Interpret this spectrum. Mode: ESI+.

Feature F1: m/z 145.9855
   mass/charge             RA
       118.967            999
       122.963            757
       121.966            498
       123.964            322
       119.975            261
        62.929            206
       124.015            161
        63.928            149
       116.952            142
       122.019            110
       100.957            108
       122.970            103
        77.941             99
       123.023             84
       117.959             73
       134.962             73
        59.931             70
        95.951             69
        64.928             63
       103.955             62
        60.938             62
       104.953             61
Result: Likely inorganic or metal-containing ion. (p = 0.80). Elutes at 11.9 min.

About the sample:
Acquired on: Q Exactive
Run type: blank
Method: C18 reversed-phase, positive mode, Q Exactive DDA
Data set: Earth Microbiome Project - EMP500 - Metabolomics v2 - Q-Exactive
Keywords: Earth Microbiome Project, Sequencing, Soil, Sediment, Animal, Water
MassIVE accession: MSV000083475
